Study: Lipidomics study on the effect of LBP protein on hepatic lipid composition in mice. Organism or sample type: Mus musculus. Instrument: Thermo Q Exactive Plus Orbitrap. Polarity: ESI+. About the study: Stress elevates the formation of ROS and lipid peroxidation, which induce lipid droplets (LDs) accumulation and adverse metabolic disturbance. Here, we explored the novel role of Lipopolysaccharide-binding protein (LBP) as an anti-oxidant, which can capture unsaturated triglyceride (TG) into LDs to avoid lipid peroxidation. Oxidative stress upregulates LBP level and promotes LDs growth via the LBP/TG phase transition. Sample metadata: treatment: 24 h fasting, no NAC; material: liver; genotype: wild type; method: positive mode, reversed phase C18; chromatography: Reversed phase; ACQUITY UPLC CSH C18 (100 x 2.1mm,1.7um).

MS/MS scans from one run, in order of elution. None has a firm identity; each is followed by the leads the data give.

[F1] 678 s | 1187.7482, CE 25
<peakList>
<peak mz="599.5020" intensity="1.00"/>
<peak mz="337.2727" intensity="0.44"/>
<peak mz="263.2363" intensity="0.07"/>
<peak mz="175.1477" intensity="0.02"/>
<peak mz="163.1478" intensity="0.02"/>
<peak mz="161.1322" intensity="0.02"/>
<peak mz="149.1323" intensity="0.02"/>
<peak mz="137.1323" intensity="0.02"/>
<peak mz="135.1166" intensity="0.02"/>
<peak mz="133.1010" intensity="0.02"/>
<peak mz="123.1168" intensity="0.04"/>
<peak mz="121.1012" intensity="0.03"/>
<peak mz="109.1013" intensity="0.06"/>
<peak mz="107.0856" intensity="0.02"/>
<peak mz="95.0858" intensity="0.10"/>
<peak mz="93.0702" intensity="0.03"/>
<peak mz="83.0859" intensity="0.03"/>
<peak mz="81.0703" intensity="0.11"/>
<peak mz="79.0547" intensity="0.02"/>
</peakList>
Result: Ion formula probably C63H113O16P2+. Much of the strong signal is not assigned to this ion.

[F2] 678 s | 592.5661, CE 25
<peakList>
<peak mz="574.5551" intensity="0.12" ann="C38H72NO2+ (loss of H2O)"/>
<peak mz="556.5424" intensity="0.04"/>
<peak mz="544.5404" intensity="0.02"/>
<peak mz="282.2793" intensity="0.03"/>
<peak mz="280.2625" intensity="0.14"/>
<peak mz="264.2679" intensity="0.21" ann="C18H34N+"/>
<peak mz="262.2522" intensity="1.00" ann="C18H32N+"/>
<peak mz="250.2523" intensity="0.10" ann="C17H32N+"/>
</peakList>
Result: Probably Cer 38:2;O2, C38H73NO3, as [M+H]+.

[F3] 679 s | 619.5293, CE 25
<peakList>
<peak mz="619.5286" intensity="1.00" ann="C39H71O5+ (precursor)"/>
<peak mz="601.5170" intensity="0.66"/>
<peak mz="545.4920" intensity="0.25" ann="C36H65O3+ (loss of C3H6O2)"/>
<peak mz="527.4813" intensity="0.35" ann="C36H63O2+ (loss of C3H8O3)"/>
<peak mz="363.2883" intensity="0.34" ann="C23H39O3+"/>
<peak mz="345.2776" intensity="0.08"/>
<peak mz="339.2888" intensity="0.17" ann="C21H39O3+"/>
<peak mz="337.2725" intensity="0.16"/>
<peak mz="313.2727" intensity="0.59"/>
<peak mz="289.2518" intensity="0.38" ann="C20H33O+"/>
<peak mz="271.2411" intensity="0.11"/>
<peak mz="163.1476" intensity="0.08" ann="C12H19+"/>
<peak mz="149.1321" intensity="0.08" ann="C11H17+"/>
<peak mz="135.1166" intensity="0.11" ann="C10H15+"/>
<peak mz="123.1167" intensity="0.11" ann="C9H15+"/>
<peak mz="121.1011" intensity="0.14" ann="C9H13+"/>
<peak mz="109.1013" intensity="0.20" ann="C8H13+"/>
<peak mz="107.0856" intensity="0.09" ann="C8H11+"/>
<peak mz="97.1014" intensity="0.17" ann="C7H13+"/>
<peak mz="95.0858" intensity="0.27" ann="C7H11+"/>
<peak mz="83.0859" intensity="0.15" ann="C6H11+"/>
<peak mz="81.0703" intensity="0.22" ann="C6H9+"/>
</peakList>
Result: Composition C39H71O5+; not identified further.

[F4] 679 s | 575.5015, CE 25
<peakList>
<peak mz="575.5010" intensity="1.00" ann="C37H67O4+ (precursor)"/>
<peak mz="313.2729" intensity="0.05" ann="C19H37O3+"/>
<peak mz="263.2569" intensity="0.09"/>
<peak mz="263.2342" intensity="0.05"/>
<peak mz="262.2522" intensity="0.12"/>
<peak mz="245.2255" intensity="0.04"/>
<peak mz="239.2362" intensity="0.07"/>
<peak mz="163.1478" intensity="0.03" ann="C12H19+"/>
<peak mz="149.1321" intensity="0.03" ann="C11H17+"/>
<peak mz="137.1322" intensity="0.05" ann="C10H17+"/>
<peak mz="135.1165" intensity="0.03" ann="C10H15+"/>
<peak mz="133.1008" intensity="0.03" ann="C10H13+"/>
<peak mz="123.1167" intensity="0.10" ann="C9H15+"/>
<peak mz="121.1011" intensity="0.05" ann="C9H13+"/>
<peak mz="109.1013" intensity="0.16" ann="C8H13+"/>
<peak mz="107.0856" intensity="0.03" ann="C8H11+"/>
<peak mz="97.1014" intensity="0.06" ann="C7H13+"/>
<peak mz="95.0858" intensity="0.25" ann="C7H11+"/>
<peak mz="93.0701" intensity="0.04" ann="C7H9+"/>
<peak mz="85.1015" intensity="0.08" ann="C6H13+"/>
<peak mz="83.0859" intensity="0.10" ann="C6H11+"/>
<peak mz="81.0703" intensity="0.21" ann="C6H9+"/>
</peakList>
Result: Ion C37H67O4+, likely [M+H-H2O]+ of C37H68O5; structure open. Class: Glycerolipids.

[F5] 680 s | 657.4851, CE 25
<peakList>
<peak mz="639.5349" intensity="0.23"/>
<peak mz="384.3179" intensity="0.20"/>
<peak mz="371.3414" intensity="0.37"/>
<peak mz="370.3379" intensity="0.50"/>
<peak mz="369.3352" intensity="0.23" ann="C23H45O3+"/>
<peak mz="353.3049" intensity="0.20" ann="C22H41O3+"/>
<peak mz="342.3073" intensity="0.26"/>
<peak mz="341.3047" intensity="0.23" ann="C21H41O3+"/>
<peak mz="287.2371" intensity="0.24" ann="C20H31O+"/>
<peak mz="203.1795" intensity="0.25" ann="C15H23+"/>
<peak mz="161.1320" intensity="0.22" ann="C12H17+"/>
<peak mz="147.1160" intensity="0.18"/>
<peak mz="137.1317" intensity="0.18"/>
<peak mz="135.1168" intensity="0.25" ann="C10H15+"/>
<peak mz="133.1005" intensity="0.26" ann="C10H13+"/>
<peak mz="123.1166" intensity="0.30" ann="C9H15+"/>
<peak mz="121.1008" intensity="0.23" ann="C9H13+"/>
<peak mz="109.1012" intensity="0.53" ann="C8H13+"/>
<peak mz="97.1012" intensity="0.34" ann="C7H13+"/>
<peak mz="95.0857" intensity="1.00" ann="C7H11+"/>
<peak mz="83.0859" intensity="0.37" ann="C6H11+"/>
<peak mz="81.0702" intensity="0.92" ann="C6H9+"/>
</peakList>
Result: Ion formula probably C39H70KO5+.

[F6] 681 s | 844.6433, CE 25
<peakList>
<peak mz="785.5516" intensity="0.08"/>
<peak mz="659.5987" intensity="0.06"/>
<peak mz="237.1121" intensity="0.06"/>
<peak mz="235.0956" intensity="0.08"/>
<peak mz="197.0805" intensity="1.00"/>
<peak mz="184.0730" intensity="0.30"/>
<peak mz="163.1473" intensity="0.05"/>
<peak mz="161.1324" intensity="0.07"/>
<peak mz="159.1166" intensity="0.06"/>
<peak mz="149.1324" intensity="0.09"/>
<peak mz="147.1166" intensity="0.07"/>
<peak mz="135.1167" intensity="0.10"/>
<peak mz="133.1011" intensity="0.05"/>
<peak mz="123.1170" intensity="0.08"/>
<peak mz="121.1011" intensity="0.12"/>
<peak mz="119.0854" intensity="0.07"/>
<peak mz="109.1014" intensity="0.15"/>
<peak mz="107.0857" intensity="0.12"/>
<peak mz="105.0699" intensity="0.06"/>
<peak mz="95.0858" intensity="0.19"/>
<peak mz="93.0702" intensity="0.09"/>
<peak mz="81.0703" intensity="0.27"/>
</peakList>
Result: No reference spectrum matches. No confident formula. Fragments with one fitting formula: 161.1324 C12H17+, 159.1166 C12H15+, 149.1324 C11H17+, 147.1166 C11H15+, 135.1167 C10H15+, 133.1011 C10H13+, 123.1170 C9H15+, 121.1011 C9H13+, 119.0854 C9H11+, 109.1014 C8H13+, 107.0857 C8H11+, 105.0699 C8H9+, 95.0858 C7H11+, 93.0702 C7H9+, 81.0703 C6H9+.

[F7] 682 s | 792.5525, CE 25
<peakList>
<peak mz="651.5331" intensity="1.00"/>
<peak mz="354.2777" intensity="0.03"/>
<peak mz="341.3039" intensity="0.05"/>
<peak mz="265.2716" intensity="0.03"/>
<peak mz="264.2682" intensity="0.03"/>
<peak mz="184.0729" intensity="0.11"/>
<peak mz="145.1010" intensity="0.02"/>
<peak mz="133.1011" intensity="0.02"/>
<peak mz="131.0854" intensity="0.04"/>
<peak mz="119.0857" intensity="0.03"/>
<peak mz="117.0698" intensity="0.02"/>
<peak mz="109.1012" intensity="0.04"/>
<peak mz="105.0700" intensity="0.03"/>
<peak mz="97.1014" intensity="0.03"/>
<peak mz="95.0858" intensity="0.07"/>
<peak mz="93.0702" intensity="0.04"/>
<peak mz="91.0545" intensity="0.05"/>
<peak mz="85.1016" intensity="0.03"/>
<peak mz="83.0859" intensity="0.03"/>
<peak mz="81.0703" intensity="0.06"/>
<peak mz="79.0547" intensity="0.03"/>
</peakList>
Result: Composition C45H79NO8P+; not identified further.

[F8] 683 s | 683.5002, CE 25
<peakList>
<peak mz="615.4934" intensity="0.17"/>
<peak mz="597.3823" intensity="0.12"/>
<peak mz="429.0880" intensity="0.13"/>
<peak mz="386.2789" intensity="0.26"/>
<peak mz="359.0277" intensity="0.31"/>
<peak mz="338.2759" intensity="1.00"/>
<peak mz="337.2729" intensity="1.00" ann="C21H37O3+"/>
<peak mz="301.2318" intensity="0.27"/>
<peak mz="294.2291" intensity="0.11"/>
<peak mz="235.8347" intensity="0.12"/>
<peak mz="173.1316" intensity="0.13"/>
<peak mz="161.1318" intensity="0.13" ann="C12H17+"/>
<peak mz="159.1168" intensity="0.17" ann="C12H15+"/>
<peak mz="135.1170" intensity="0.18" ann="C10H15+"/>
<peak mz="131.0857" intensity="0.14" ann="C10H11+"/>
<peak mz="121.1011" intensity="0.17" ann="C9H13+"/>
<peak mz="109.1011" intensity="0.16" ann="C8H13+"/>
<peak mz="107.0858" intensity="0.14" ann="C8H11+"/>
<peak mz="95.0858" intensity="0.31" ann="C7H11+"/>
<peak mz="93.0700" intensity="0.19" ann="C7H9+"/>
<peak mz="81.0703" intensity="0.31" ann="C6H9+"/>
<peak mz="79.0546" intensity="0.12" ann="C6H7+"/>
</peakList>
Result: Tentatively the lipid PA O-36:4 (C39H71O7P, [M+H]+). A better scan would help confirm this.

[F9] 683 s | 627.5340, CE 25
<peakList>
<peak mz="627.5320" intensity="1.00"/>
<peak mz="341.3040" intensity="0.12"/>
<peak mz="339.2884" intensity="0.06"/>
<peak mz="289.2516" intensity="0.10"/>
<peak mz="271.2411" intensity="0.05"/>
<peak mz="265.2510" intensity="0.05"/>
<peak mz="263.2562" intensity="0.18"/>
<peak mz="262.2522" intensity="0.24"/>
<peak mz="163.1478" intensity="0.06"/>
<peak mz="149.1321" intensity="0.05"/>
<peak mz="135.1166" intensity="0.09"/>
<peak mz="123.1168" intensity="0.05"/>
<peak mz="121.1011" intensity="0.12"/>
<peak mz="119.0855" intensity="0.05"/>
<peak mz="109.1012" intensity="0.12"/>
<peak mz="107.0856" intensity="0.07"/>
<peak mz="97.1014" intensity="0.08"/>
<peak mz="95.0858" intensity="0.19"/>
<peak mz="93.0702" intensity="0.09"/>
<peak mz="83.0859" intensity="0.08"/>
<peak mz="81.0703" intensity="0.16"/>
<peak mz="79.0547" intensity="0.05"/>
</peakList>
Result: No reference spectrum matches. No confident formula. Fragments with one fitting formula: 163.1478 C12H19+, 149.1321 C11H17+, 135.1166 C10H15+, 123.1168 C9H15+, 121.1011 C9H13+, 119.0855 C9H11+, 109.1012 C8H13+, 107.0856 C8H11+, 97.1014 C7H13+, 95.0858 C7H11+, 93.0702 C7H9+, 83.0859 C6H11+, 81.0703 C6H9+, 79.0547 C6H7+.

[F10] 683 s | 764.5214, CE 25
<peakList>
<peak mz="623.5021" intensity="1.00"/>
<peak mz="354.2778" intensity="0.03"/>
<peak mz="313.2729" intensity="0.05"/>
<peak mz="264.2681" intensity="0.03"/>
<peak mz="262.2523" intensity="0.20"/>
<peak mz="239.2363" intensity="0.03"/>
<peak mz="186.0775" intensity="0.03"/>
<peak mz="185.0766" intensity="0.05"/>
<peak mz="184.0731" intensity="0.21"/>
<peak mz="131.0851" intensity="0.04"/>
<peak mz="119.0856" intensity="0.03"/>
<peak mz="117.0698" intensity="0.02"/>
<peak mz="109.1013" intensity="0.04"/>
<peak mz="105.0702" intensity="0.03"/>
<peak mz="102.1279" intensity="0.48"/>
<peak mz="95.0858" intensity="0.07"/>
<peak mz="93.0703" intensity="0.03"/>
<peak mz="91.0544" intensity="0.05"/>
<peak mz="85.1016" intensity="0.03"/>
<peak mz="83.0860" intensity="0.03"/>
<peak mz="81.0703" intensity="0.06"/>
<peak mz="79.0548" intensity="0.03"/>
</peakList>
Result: Composition C43H75NO8P+; not identified further.

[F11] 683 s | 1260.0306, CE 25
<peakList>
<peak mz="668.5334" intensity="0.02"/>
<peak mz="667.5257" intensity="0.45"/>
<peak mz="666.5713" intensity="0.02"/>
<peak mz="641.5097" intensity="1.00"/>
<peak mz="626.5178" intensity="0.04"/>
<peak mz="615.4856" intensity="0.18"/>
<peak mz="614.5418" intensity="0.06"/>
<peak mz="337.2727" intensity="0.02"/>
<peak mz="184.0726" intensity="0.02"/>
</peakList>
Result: Ion formula probably C78H140NaO10+. Much of the strong signal is not assigned to this ion.

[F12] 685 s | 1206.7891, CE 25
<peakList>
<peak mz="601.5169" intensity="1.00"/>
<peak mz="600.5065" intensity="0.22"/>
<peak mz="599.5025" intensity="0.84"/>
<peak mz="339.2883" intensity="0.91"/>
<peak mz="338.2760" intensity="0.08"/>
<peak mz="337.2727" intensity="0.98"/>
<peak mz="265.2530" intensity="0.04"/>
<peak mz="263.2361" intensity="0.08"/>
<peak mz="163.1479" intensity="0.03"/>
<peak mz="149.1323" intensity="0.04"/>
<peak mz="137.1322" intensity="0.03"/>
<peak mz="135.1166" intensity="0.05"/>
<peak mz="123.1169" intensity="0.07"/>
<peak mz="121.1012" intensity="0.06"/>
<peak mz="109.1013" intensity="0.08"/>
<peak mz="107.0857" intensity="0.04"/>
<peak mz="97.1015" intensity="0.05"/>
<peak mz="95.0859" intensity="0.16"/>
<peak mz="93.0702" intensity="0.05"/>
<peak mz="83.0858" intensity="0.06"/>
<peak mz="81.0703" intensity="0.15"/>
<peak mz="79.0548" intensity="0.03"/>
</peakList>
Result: Ion formula probably C63H118NO16P2+.

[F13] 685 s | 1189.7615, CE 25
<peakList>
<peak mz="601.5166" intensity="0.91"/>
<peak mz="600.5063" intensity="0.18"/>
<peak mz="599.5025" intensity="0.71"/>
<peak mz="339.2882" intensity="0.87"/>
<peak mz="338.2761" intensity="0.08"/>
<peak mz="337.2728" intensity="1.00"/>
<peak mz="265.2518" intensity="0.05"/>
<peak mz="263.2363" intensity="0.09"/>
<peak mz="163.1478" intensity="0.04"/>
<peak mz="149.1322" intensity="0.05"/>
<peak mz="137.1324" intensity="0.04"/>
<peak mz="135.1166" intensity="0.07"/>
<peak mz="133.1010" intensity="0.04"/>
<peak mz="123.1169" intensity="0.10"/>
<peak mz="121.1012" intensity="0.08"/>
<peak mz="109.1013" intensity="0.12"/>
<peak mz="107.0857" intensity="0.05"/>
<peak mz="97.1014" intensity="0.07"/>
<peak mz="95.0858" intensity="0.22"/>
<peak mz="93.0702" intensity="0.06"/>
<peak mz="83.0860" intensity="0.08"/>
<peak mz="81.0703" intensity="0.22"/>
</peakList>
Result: Ion C63H115O16P2+, likely [M+H]+ of C63H114O16P2; structure open.

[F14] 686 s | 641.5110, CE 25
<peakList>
<peak mz="641.5099" intensity="1.00" ann="C39H70NaO5+ (precursor)"/>
<peak mz="361.2697" intensity="0.01"/>
<peak mz="359.2535" intensity="0.01"/>
<peak mz="339.2913" intensity="0.01" ann="C21H39O3+"/>
<peak mz="337.2722" intensity="0.01" ann="C19H38NaO3+"/>
<peak mz="313.2726" intensity="0.01"/>
<peak mz="303.2296" intensity="0.01" ann="C18H32NaO2+"/>
<peak mz="301.2255" intensity="0.01"/>
<peak mz="95.0860" intensity="0.01" ann="C7H11+"/>
</peakList>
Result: Ion C39H70NaO5+, likely [M+Na]+ of C39H70O5; structure open. A better scan would help confirm this.

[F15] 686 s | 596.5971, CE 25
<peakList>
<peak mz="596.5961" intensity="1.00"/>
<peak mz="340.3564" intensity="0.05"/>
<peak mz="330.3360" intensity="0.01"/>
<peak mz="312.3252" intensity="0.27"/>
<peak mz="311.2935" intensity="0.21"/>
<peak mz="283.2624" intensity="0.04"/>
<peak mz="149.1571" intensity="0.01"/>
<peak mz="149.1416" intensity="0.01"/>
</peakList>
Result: Composition C38H78NO3+; not identified further.
